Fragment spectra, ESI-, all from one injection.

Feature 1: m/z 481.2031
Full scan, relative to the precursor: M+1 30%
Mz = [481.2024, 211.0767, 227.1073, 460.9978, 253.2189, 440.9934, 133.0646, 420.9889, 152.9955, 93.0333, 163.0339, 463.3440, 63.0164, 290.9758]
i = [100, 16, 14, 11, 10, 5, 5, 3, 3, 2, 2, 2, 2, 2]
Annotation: Tentatively bis[4-[2-(4-hydroxyphenyl)propan-2-yl]phenyl] carbonate, CC(C)(c1ccc(O)cc1)c1ccc(OC(=O)Oc2ccc(C(C)(C)c3ccc(O)cc3)cc2)cc1 (C31H30O5, [M-H]-). RT 114 s.

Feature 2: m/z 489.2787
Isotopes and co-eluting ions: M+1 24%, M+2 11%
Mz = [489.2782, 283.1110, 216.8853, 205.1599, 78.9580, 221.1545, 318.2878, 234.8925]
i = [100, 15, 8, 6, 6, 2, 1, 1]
label = ["precursor", "C14H20O4P-", "", "C14H21O-", "", "", "", ""]
Annotation: The ion is C28H42O5P-. This scan alone may not settle the call. (p = 0.96). RT 141 s.

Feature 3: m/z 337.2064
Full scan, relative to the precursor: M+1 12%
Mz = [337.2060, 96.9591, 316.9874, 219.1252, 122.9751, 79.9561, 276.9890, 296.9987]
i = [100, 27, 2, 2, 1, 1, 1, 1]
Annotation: The ion is C16H33O5S-. RT 170 s.

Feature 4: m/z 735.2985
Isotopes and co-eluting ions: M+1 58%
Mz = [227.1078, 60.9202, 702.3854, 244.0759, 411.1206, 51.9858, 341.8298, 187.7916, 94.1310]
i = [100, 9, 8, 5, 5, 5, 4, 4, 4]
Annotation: Tentative formulas, best first: C48H39N4O4-, score 0.08. RT 172 s.

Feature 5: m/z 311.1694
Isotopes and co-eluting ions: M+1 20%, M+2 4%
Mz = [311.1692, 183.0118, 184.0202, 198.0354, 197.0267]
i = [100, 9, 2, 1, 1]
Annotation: The ion is C17H27O3S-. This scan alone may not settle the call. RT 120 s.

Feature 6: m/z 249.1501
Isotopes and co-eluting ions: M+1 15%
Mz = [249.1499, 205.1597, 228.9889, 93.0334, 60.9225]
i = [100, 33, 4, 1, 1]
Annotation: Ion C15H21O3-, likely [M-H]- of C15H22O3; structure open. RT 145 s.

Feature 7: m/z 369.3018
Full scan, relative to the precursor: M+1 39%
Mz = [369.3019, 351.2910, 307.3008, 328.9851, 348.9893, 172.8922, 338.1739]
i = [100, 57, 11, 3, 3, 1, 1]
label = ["precursor", "C22H39O3- (H2O lost)", "C21H39O- (CH2O3 lost)", "", "", "", ""]
Annotation: [M-H]- of C22H42O4; a weak lead is Docosanedioate, O=C(O)CCCCCCCCCCCCCCCCCCCCC(=O)O or something close to it. Likely class: Fatty Acyls. (p = 0.67). RT 201 s.
Chance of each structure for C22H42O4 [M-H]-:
Docosanedioate, O=C(O)CCCCCCCCCCCCCCCCCCCCC(=O)O (0.67)
9,12-dimethylicosanedioic acid, CC(CCCCCCCC(=O)O)CCC(C)CCCCCCCC(=O)O (0.04)
other (0.29)

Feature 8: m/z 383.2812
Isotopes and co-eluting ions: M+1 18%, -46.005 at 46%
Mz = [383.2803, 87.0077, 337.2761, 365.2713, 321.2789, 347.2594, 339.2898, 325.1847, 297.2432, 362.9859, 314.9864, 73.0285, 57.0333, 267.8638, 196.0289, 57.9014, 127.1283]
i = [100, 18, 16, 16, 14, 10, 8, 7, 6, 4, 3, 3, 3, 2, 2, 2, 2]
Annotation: Neutral losses: H2O to 365.2713, CH2O2 to 337.2761. RT 119 s.

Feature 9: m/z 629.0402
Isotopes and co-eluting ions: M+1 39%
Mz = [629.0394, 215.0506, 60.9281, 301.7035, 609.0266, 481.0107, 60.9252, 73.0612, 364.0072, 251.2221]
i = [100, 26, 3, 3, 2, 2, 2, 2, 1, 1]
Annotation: Tentative formulas, best first: C20H22O21P-, score 0.17. RT 207 s.

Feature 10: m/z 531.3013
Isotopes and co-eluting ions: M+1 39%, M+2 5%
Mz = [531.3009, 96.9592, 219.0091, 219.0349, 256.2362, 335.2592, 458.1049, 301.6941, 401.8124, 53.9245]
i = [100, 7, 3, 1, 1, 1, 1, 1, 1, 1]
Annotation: Ion formula probably C27H47O8S-. RT 189 s.

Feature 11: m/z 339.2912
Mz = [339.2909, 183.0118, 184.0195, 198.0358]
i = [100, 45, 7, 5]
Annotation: Ion formula probably C21H39O3-. This scan alone may not settle the call. The spectrum may be mixed. RT 173 s.

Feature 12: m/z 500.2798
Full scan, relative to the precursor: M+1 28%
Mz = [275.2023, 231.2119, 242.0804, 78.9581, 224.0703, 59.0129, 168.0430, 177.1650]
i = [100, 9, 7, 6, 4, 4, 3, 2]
label = ["C18H27O2-", "C17H27-", "C7H17NO6P-", "", "C7H15NO5P-", "", "", ""]
Annotation: Ion C25H43NO7P-, likely [M-H]- of C25H44NO7P; structure open. Likely class: Glycerophospholipids. (p = 0.75). RT 107 s.
Chance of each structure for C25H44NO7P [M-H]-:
CCC=CCC=CCC=CCC=CCCCCC(=O)OCC(O)COP(=O)(O)OCCN(C)C (in silico) (0.15)
other (0.85)

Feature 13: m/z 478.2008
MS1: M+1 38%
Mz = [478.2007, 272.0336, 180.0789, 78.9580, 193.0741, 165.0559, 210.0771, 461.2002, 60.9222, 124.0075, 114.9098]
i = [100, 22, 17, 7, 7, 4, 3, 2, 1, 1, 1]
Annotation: Ion formula probably C24H33NO7P-. RT 115 s.

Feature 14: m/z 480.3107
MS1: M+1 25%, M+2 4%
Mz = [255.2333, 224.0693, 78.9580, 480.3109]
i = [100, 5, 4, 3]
label = ["C16H31O2-", "", "", "precursor"]
Annotation: Ion C23H47NO7P-, likely [M-H]- of C23H48NO7P; structure open. Likely class: Glycerophospholipids. (p = 0.99). RT 190 s.
Chance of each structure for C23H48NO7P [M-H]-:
CCCCCCCCCCCCCCCC(=O)OCC(O)COP(=O)(O)OCCN(C)C (0.30)
other (0.70)

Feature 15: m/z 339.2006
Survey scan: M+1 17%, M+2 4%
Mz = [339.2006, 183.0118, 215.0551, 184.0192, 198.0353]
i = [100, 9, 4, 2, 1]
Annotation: Ion C19H31O3S-, likely [M-H]- of C19H32O3S; structure open. RT 174 s.

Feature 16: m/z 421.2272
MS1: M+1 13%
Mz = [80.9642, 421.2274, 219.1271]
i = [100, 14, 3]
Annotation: Ion formula probably C20H37O7S-. RT 127 s.

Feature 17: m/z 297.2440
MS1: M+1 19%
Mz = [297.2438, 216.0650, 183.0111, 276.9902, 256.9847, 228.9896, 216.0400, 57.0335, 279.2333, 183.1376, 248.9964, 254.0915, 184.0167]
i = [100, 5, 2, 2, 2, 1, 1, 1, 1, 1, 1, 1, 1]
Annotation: Ion C18H33O3-, likely [M-H]- of C18H34O3; structure open. RT 127 s.

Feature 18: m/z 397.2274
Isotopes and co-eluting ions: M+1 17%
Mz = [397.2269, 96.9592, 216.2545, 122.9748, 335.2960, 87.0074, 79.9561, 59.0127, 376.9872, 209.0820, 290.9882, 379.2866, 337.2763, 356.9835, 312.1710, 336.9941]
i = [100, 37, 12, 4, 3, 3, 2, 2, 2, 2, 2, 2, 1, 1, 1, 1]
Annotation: Ion formula probably C18H37O7S-. Another ion of the same compound would help confirm this. RT 114 s.

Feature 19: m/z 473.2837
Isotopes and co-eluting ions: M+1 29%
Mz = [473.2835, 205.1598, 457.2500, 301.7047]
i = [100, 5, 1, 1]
label = ["precursor", "C14H21O-", "", ""]
Annotation: Ion formula probably C28H42O4P-. This scan alone may not settle the call. (p = 0.79). RT 180 s.
Chance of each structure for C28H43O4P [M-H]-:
CC(C)(C)CC(C)(C)c1ccc(OP(=O)(O)Oc2ccc(C(C)(C)CC(C)(C)C)cc2)cc1 (0.28)
bis(2,4-ditert-butylphenyl) hydrogen phosphate, CC(C)(C)c1ccc(OP(=O)(O)Oc2ccc(C(C)(C)C)cc2C(C)(C)C)c(C(C)(C)C)c1 (0.06)
bis(4-octylphenyl) hydrogen phosphate, CCCCCCCCc1ccc(OP(=O)(O)Oc2ccc(CCCCCCCC)cc2)cc1 (0.05)
bis(2,3-dibutylphenyl) hydrogen phosphate, CCCCc1cccc(OP(=O)(O)Oc2cccc(CCCC)c2CCCC)c1CCCC (0.04)
bis(2,6-dibutylphenyl) hydrogen phosphate, CCCCc1cccc(CCCC)c1OP(=O)(O)Oc1c(CCCC)cccc1CCCC (0.03)
other (0.54)

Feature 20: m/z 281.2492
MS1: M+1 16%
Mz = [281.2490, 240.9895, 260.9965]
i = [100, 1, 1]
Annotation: The ion is C18H33O2-. Possibly formed in the source. RT 201 s.

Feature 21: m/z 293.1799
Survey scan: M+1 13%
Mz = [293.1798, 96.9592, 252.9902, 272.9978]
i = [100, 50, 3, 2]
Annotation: Ion C14H29O4S-, likely [M-H]- of C14H30O4S; structure open. RT 174 s.

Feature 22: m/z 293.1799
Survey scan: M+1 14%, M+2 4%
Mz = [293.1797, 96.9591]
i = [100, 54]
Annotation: Ion C14H29O4S-, likely [M-H]- of C14H30O4S; structure open. RT 141 s.

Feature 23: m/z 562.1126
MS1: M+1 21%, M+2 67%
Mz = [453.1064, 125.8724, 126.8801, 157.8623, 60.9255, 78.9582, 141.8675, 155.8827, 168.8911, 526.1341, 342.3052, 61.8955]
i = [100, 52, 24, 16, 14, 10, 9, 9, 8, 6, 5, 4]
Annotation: Likely inorganic or metal-containing ion. (p = 0.80). RT 204 s.

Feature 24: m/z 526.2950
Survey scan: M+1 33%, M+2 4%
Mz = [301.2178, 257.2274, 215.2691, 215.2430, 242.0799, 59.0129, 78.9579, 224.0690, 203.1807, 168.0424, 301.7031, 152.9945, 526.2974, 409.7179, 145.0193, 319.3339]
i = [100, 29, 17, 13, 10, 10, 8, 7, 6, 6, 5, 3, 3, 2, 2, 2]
label = ["C20H29O2-", "", "", "", "", "", "", "", "C15H23-", "", "", "", "precursor", "", "", ""]
Annotation: Ion formula probably C27H45NO7P-. Another ion of the same compound would help confirm this. (p = 0.57). RT 118 s.

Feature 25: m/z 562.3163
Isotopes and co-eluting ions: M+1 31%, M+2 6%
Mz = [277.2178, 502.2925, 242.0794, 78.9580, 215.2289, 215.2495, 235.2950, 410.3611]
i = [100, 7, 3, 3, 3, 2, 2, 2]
label = ["C18H29O2-", "", "", "", "", "", "", ""]
Annotation: A weak lead: LPE 20:3, C25H46NO7P, [M+CH3COO]-. Another ion of the same compound would help confirm this. (p = 0.64). RT 122 s.

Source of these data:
Source: Danio rerio
MS platform: Thermo Q Exactive HF-X Orbitrap
Run details: time: 4 weeks; material: muscle; method: reversed phase C18, positive/negative switching, lipidomics; genotype: wild type; chromatography: Reversed phase; ACQUITY UPLC BEH C18 (100 x 2.1mm,1.7um)
Dataset: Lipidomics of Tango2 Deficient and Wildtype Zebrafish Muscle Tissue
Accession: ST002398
